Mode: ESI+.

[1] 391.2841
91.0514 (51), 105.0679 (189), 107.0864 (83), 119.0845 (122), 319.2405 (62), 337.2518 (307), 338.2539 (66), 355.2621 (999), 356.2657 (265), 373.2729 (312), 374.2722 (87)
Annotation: Likely cholic acid, CC(CCC(=O)O)C1CCC2C3C(O)CC4CC(O)CCC4(C)C3CC(O)C12C or a close isomer (C24H40O5, [M+H-H2O]+). RT = 14.6 min.
Candidates, with the chance of each: Apocholic acid, CC(CCC(=O)O)C1CCC2=C3CCC4CC(O)CCC4(C)C3CC(O)C21C as [M+H]+ 0.30; cholic acid, CC(CCC(=O)O)C1CCC2C3C(O)CC4CC(O)CCC4(C)C3CC(O)C12C as [M+H-H2O]+ 0.17; 3a,7k-chenodeoxy-cholic-acid, CC(CCC(=O)O)C1CCC2C3C(=O)CC4CC(O)CCC4(C)C3CCC12C as [M+H]+ 0.08; 3beta-Hydroxy-11-oxo-5beta-cholan-24-oic Acid, CC(CCC(=O)O)C1CCC2C3CCC4CC(O)CCC4(C)C3C(=O)CC12C as [M+H]+ 0.06; other 0.39
Peak formulas, by exact mass: m/z 105.0679 C8H9+; m/z 107.0864 C8H11+; m/z 119.0845 C9H11+; m/z 319.2405 C24H31+ (H8O4 lost); m/z 337.2518 C24H33O+ (3 H2O lost); m/z 355.2621 C24H35O2+ (2 H2O lost); m/z 373.2729 C24H37O3+ (H2O lost)

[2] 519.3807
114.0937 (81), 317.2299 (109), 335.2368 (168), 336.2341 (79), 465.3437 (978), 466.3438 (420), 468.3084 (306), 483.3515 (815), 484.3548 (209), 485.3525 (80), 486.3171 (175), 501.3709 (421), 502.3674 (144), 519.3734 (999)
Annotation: Best ion formula, uncertain: C30H51N2O5+. RT = 14.6 min.
Peak formulas, by exact mass: m/z 317.2299 C17H33O5+; m/z 465.3437 C30H45N2O2+ (3 H2O lost); m/z 483.3515 C30H47N2O3+ (2 H2O lost); m/z 501.3709 C30H49N2O4+ (H2O lost); m/z 519.3734 precursor

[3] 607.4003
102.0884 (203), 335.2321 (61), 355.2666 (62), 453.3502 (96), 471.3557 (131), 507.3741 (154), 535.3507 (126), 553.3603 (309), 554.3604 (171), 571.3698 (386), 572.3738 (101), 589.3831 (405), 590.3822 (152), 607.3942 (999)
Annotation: Precursor loses H2O to 589.3831, 2 H2O to 571.3698, 3 H2O to 553.3603. No formula scored well. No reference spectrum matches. RT = 14.6 min

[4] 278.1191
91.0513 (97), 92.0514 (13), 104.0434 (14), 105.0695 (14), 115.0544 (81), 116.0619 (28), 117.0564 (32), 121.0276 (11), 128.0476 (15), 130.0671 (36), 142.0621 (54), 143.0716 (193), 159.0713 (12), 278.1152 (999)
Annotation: Best ion formula, uncertain: C18H16NO2+. RT = 14.6 min.
Peak formulas, by exact mass: m/z 105.0695 C8H9+; m/z 115.0544 C9H7+; m/z 121.0276 C7H5O2+; m/z 128.0476 C9H6N+; m/z 278.1152 precursor

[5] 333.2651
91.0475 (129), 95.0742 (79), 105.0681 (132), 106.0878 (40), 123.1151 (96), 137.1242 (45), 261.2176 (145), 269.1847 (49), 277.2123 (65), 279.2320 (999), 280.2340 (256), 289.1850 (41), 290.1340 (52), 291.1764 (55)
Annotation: Likely formula C18H36O5 ([M+H]+, ion C18H37O5+). RT = 14.7 min.
Candidates for C18H36O5 [M+H]+, with the chance of each: Isophloionolic acid, O=C(O)CCCCCCCC(O)C(O)CCCCCCCCO 0.14; 9,10,13-trihydroxystearic acid, CCCCCC(O)CCC(O)C(O)CCCCCCCC(=O)O 0.13; 9,10,12-trihydroxyoctadecanoic acid, CCCCCCC(O)CC(O)C(O)CCCCCCCC(=O)O 0.04; 9,10,14-trihydroxyoctadecanoic acid, CCCCC(O)CCCC(O)C(O)CCCCCCCC(=O)O 0.04; other 0.65
Peak formulas, by exact mass: m/z 105.0681 C8H9+; m/z 123.1151 C9H15+; m/z 261.2176 C18H29O+ (H8O4 lost); m/z 279.2320 C18H31O2+ (3 H2O lost)

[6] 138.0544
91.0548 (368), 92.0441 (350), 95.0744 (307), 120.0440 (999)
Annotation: Ion formula C7H8NO2+; adduct and structure open. RT = 14.8 min

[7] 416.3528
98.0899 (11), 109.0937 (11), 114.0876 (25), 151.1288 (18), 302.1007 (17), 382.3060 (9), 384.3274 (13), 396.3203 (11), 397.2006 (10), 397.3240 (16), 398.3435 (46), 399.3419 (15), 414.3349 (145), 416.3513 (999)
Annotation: Best ion formula, uncertain: C27H46NO2+. RT = 14.8 min

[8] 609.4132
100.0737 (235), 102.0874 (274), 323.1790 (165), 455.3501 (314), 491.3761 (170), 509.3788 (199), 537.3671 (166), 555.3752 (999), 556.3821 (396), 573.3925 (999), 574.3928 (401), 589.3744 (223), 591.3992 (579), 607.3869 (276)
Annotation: Precursor loses H2O to 591.3992, 3 H2O to 555.3752. Ranked ion formulas (unconfirmed): C33H57N2O8+ (84% of fragment height). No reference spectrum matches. RT = 14.8 min

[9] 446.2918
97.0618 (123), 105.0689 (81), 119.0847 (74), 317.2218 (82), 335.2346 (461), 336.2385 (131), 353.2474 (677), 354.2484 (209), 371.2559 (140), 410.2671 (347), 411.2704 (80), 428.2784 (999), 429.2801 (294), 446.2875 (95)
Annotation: Likely formula C26H39NO5 ([M+H]+, ion C26H40NO5+). RT = 14.8 min.
Peak formulas, by exact mass: m/z 105.0689 C8H9+; m/z 119.0847 C9H11+; m/z 317.2218 C24H29+; m/z 335.2346 C24H31O+; m/z 353.2474 C24H33O2+ (C2H7NO3 lost); m/z 371.2559 C24H35O3+ (C2H5NO2 lost); m/z 410.2671 C26H36NO3+ (2 H2O lost); m/z 428.2784 C26H38NO4+ (H2O lost); m/z 446.2875 precursor

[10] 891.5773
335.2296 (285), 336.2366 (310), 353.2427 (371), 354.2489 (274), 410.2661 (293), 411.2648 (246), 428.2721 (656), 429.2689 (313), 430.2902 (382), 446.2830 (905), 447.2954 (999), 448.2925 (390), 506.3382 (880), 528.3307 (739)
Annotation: Likely formula C26H39NO5 ([2M+H]+, ion C52H79N2O10+). This ion alone may not settle the call. RT = 14.9 min.
Peak formulas, by exact mass: m/z 335.2296 C19H31N2O3+; m/z 336.2366 C16H34NO6+; m/z 354.2489 C16H36NO7+; m/z 410.2661 C26H36NO3+; m/z 506.3382 C36H44NO+; m/z 528.3307 C31H46NO6+

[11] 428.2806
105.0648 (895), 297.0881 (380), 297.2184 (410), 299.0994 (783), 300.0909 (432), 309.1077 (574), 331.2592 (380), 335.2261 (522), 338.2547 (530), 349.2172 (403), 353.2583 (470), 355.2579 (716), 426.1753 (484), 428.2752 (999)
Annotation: Ion formula C26H38NO4+; adduct and structure open. May be an in-source fragment. Much of the strong signal is not assigned to this ion. RT = 14.9 min

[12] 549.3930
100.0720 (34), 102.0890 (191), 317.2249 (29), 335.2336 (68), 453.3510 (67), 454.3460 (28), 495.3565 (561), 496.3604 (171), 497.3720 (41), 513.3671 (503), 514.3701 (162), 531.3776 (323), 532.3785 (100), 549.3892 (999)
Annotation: Best ion formula, uncertain: C31H53N2O6+. Likely class: Steroids and steroid derivatives. RT = 14.9 min.
Peak formulas, by exact mass: m/z 335.2336 C19H31N2O3+; m/z 453.3510 C27H49O5+ (C4H4N2O lost); m/z 454.3460 C26H48NO5+ (C5H5NO lost); m/z 495.3565 C31H47N2O3+ (3 H2O lost); m/z 513.3671 C31H49N2O4+ (2 H2O lost); m/z 531.3776 C31H51N2O5+ (H2O lost); m/z 549.3892 precursor

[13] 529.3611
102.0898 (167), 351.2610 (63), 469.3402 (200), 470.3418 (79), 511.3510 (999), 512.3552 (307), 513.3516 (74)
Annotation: Ranked ion formulas (unconfirmed): C26H49N4O7+ (89% of fragment height). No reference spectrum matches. RT = 15.0 min

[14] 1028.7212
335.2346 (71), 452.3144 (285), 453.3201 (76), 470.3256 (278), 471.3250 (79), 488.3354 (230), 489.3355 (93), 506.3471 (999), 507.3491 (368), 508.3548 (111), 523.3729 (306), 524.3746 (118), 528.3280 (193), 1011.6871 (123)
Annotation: Likely formula C29H47NO6 ([2M+NH4]+, ion C58H98N3O12+). Likely class: Steroids and steroid derivatives. This ion alone may not settle the call. RT = 15.0 min.
Peak formulas, by exact mass: m/z 1011.6871 C58H95N2O12+ (NH3 lost)

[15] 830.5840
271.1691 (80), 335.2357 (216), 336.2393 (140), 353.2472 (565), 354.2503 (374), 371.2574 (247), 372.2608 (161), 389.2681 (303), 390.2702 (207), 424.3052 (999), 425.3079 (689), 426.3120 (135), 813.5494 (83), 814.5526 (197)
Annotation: Best ion formula, uncertain: C48H80NO10+. This ion alone may not settle the call. RT = 15.0 min.
Peak formulas, by exact mass: m/z 271.1691 C18H23O2+; m/z 335.2357 C24H31O+; m/z 336.2393 C16H34NO6+; m/z 353.2472 C24H33O2+; m/z 354.2503 C16H36NO7+; m/z 371.2574 C24H35O3+; m/z 389.2681 C24H37O4+; m/z 424.3052 C24H42NO5+; m/z 425.3079 C21H45O8+; m/z 813.5494 C48H77O10+ (NH3 lost)

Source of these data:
Organism: Streptomyces
Instrument: micrOTOF-Q II
Preparation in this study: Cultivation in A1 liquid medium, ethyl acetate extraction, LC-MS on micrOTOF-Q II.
Method: micrOTOF-Q II
Medium: A1 liquid medium
Strain: BRB-033
Extract: ethyl acetate
Material: bacterial culture extract
Dataset: Marine Bacteria from Sao / Brazil
MassIVE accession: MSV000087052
